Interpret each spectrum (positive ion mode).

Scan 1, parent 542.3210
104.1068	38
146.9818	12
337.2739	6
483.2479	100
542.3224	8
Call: Ion C26H50NNaO7P+, likely [M+Na]+ of C26H50NO7P; structure open. Likely class: Glycerophospholipids. (p = 0.97). Eluted at 7.2 min.
Peaks:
104.1068 C5H14NO+
146.9818 C2H5NaO4P+
337.2739 C21H37O3+
483.2479 C23H41NaO7P+ (loss of C3H9N)
542.3224 C26H50NNaO7P+ (precursor)

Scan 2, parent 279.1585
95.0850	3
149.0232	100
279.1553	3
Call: [M+H]+ of C16H22O4; a weak lead is Dibutyl phthalate, CCCCOC(=O)c1ccccc1C(=O)OCCCC or something close to it. Likely class: Benzene and substituted derivatives. (p = 0.52). Eluted at 6.0 min.
Possible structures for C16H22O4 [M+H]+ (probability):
Dibutyl phthalate, CCCCOC(=O)c1ccccc1C(=O)OCCCC: 52%
Diisobutyl phthalate, CC(C)COC(=O)c1ccccc1C(=O)OCC(C)C: 7%
MEHP, CCCCC(CC)COC(=O)c1ccccc1C(=O)O: 5%
something else: 36%
Peaks:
149.0232 C8H5O3+

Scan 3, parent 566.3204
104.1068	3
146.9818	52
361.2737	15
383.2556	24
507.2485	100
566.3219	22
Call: Probably LPC 20:4, C28H50NO7P, as [M+Na]+. (p = 0.85). Eluted at 6.5 min.
Peaks:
146.9818 C2H5NaO4P+
361.2737 C23H37O3+
507.2485 C25H41NaO7P+ (loss of C3H9N)
566.3219 C28H50NNaO7P+ (precursor)

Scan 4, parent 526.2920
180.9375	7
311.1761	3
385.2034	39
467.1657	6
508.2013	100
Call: Tentative composition C27H45NO7P+. This scan alone may not settle the call. Eluted at 6.7 min.

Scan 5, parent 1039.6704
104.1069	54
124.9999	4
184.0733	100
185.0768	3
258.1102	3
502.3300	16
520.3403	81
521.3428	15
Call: Tentative composition C52H101N2O14P2+. Likely class: Glycerophospholipids. (p = 0.84). Eluted at 6.8 min.
Peaks:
104.1069 C5H14NO+
184.0733 C5H15NO4P+

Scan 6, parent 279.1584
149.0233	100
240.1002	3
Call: [M+H]+ of C16H22O4; a weak lead is Dibutyl phthalate, CCCCOC(=O)c1ccccc1C(=O)OCCCC or something close to it. Likely class: Benzene and substituted derivatives. (p = 0.52). Eluted at 6.9 min.
Possible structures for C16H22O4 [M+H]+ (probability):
Dibutyl phthalate, CCCCOC(=O)c1ccccc1C(=O)OCCCC: 52%
Diisobutyl phthalate, CC(C)COC(=O)c1ccccc1C(=O)OCC(C)C: 7%
MEHP, CCCCC(CC)COC(=O)c1ccccc1C(=O)O: 5%
something else: 36%
Peaks:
149.0233 C8H5O3+

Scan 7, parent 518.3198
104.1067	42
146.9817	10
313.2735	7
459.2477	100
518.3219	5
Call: Probably LPC 16:0, C24H50NO7P, as [M+Na]+. (p = 0.73). Eluted at 7.5 min.
Peaks:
104.1067 C5H14NO+
146.9817 C2H5NaO4P+
313.2735 C19H37O3+
459.2477 C21H41NaO7P+ (loss of C3H9N)
518.3219 C24H50NNaO7P+ (precursor)

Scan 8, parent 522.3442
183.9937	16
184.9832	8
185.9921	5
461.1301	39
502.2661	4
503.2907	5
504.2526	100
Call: Tentative composition C26H51NO7P+. What was isolated is the M+2 isotope of that ion. Eluted at 7.0 min.

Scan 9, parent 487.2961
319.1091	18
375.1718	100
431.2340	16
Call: Tentatively CC(C)(C)c1cc2c(c(C(C)(C)C)c1)OP(=O)(O)Oc1c(cc(C(C)(C)C)cc1C(C)(C)C)C2 (C29H43O4P, [M+H]+). Likely class: Organic phosphoric acids and derivatives. (p = 0.54). Eluted at 5.8 min.
Possible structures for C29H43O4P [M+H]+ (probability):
CC(C)(C)c1cc2c(c(C(C)(C)C)c1)OP(=O)(O)Oc1c(cc(C(C)(C)C)cc1C(C)(C)C)C2: 54%
CC(C)(C)c1ccc2c(C(C)(C)C)c1Cc1c(C(C)(C)C)ccc(c1C(C)(C)C)OP(=O)(O)O2: 4%
COP1(=O)Oc2c(cc(C(C)(C)C)cc2C(C)(C)C)-c2cc(C(C)(C)C)cc(C(C)(C)C)c2O1: 4%
CC(C)(C)c1cc2c(c(C(C)(C)C)c1)Cc1c(cc(C(C)(C)C)cc1C(C)(C)C)OP(=O)(O)O2: 4%
something else: 34%
Peaks:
319.1091 C17H20O4P+
375.1718 C21H28O4P+
431.2340 C25H36O4P+ (loss of C4H8)

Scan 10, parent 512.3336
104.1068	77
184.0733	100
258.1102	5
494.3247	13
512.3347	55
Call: A weak lead: LPC 16:0;O, C24H50NO8P, [M+H]+. (p = 0.97). Eluted at 6.7 min.
Peaks:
104.1068 C5H14NO+
184.0733 C5H15NO4P+
258.1102 C8H21NO6P+
494.3247 C24H49NO7P+ (loss of H2O)
512.3347 C24H51NO8P+ (precursor)

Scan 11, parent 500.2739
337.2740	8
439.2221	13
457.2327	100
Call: A weak lead: LPE 18:2, C23H44NO7P, [M+Na]+. (p = 0.53). Eluted at 7.0 min.
Peaks:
337.2740 C21H37O3+
439.2221 C21H37NaO6P+ (loss of C2H7NO)
457.2327 C21H39NaO7P+ (loss of C2H5N)

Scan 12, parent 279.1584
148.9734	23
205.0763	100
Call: The ion is C16H23O4+. This scan alone may not settle the call. Much of the strong signal is not assigned to this ion. Eluted at 7.3 min.

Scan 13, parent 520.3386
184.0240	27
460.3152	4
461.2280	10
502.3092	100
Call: The ion is C26H51NO7P+. This scan alone may not settle the call. Eluted at 7.4 min.

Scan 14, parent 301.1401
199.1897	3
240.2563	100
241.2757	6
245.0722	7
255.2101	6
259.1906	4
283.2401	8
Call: Tentative composition C16H22NaO4+. This scan alone may not settle the call. Eluted at 7.0 min.

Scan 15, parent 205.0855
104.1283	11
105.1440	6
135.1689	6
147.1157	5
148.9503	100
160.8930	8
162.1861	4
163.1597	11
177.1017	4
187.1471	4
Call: Tentative composition C12H13O3+. This scan alone may not settle the call. Much of the strong signal is not assigned to this ion. Eluted at 7.4 min.

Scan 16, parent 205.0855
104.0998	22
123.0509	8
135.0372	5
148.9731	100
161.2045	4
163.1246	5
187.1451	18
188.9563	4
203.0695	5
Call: Tentative composition C12H13O3+. This scan alone may not settle the call. Much of the strong signal is not assigned to this ion. Eluted at 6.1 min.

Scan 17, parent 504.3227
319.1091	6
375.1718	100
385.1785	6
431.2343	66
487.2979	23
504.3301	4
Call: Tentative composition C29H47NO4P+. (p = 0.59). Eluted at 6.2 min.
Possible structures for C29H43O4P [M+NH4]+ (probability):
CC(C)(C)c1cc2c(c(C(C)(C)C)c1)OP(=O)(O)Oc1c(cc(C(C)(C)C)cc1C(C)(C)C)C2: 47%
something else: 53%
Peaks:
319.1091 C17H20O4P+
375.1718 C21H28O4P+
431.2343 C25H36O4P+ (loss of C4H11N)
487.2979 C29H44O4P+ (loss of NH3)

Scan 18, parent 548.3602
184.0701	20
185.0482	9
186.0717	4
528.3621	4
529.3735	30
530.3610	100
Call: The ion is C28H53NO7P+. What was isolated is the M+2 isotope of that ion. Eluted at 7.3 min.

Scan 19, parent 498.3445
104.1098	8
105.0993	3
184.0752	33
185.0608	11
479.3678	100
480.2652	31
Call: Tentative composition C24H51NO7P+. What was isolated is the M+2 isotope of that ion. Eluted at 7.5 min.

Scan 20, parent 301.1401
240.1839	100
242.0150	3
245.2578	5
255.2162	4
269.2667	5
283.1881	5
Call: The ion is C16H22NaO4+. This ion alone may not settle the call. Eluted at 6.3 min.

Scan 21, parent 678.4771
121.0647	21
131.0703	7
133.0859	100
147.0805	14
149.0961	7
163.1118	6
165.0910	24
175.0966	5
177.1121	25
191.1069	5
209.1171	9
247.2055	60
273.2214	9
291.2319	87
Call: [M+NH4]+ of C35H64O11; a weak lead is CCCCCCCCCc1ccc(OCCOCCOCCOCCOCCOCCOCCOCCOCCOCCO)cc1 or something close to it. Likely class: Phenol ethers. (p = 0.53). Eluted at 6.5 min.
Possible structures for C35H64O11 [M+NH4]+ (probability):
CCCCCCCCCc1ccc(OCCOCCOCCOCCOCCOCCOCCOCCOCCOCCO)cc1: 34%
CC(C)CC(C)CC(C)c1ccc(OCCOCCOCCOCCOCCOCCOCCOCCOCCOCCO)cc1: 6%
CCC(C)CCC(CC)c1ccc(OCCOCCOCCOCCOCCOCCOCCOCCOCCOCCO)cc1: 6%
CCCCCCC(C)(C)c1ccc(OCCOCCOCCOCCOCCOCCOCCOCCOCCOCCO)cc1: 4%
CC(C)CCCCCCc1ccc(OCCOCCOCCOCCOCCOCCOCCOCCOCCOCCO)cc1: 3%
something else: 47%
Peaks:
121.0647 C8H9O+
131.0703 C6H11O3+
133.0859 C6H13O3+
147.0805 C10H11O+
149.0961 C10H13O+
163.1118 C11H15O+
165.0910 C10H13O2+
175.0966 C8H15O4+
177.1121 C8H17O4+
191.1069 C12H15O2+
209.1171 C12H17O3+
247.2055 C17H27O+
273.2214 C19H29O+
291.2319 C19H31O2+

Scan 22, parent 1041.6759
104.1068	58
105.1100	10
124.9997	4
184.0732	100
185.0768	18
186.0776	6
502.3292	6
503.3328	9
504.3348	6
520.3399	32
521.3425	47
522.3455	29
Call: Tentative composition C52H101N2O14P2+. What was isolated is the M+2 isotope of that ion. (p = 0.82). Eluted at 6.9 min.

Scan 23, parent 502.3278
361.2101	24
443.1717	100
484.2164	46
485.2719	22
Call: Tentative composition C26H49NO6P+. This scan alone may not settle the call. Eluted at 6.8 min.

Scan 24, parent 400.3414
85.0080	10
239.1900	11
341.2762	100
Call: The ion is C23H46NO4+. This scan alone may not settle the call. Much of the strong signal is not assigned to this ion. Eluted at 7.2 min.

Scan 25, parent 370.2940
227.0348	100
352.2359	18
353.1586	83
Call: Tentative composition C21H40NO4+. Much of the strong signal is not assigned to this ion. Eluted at 7.2 min.

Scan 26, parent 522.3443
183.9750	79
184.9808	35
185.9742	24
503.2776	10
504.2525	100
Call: Tentative composition C26H51NO7P+. What was isolated is the M+2 isotope of that ion. Eluted at 6.6 min.

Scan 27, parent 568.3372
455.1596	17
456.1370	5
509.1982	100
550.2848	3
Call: Tentative composition C28H52NNaO7P+. This ion alone may not settle the call. Much of the strong signal is not assigned to this ion. Eluted at 7.1 min.

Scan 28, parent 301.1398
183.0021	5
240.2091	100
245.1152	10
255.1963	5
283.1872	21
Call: The ion is C16H22NaO4+. This ion alone may not settle the call. Eluted at 7.3 min.

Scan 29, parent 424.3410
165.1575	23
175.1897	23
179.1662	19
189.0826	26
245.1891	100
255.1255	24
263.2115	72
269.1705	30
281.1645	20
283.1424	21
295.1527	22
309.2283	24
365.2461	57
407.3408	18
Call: Tentative composition C25H46NO4+. This scan alone may not settle the call. Eluted at 6.6 min.

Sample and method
Instrument: LTQ Velos ETD
Method: LC-MS/MS lipidomics positive mode
Run type: pooled QC
Title: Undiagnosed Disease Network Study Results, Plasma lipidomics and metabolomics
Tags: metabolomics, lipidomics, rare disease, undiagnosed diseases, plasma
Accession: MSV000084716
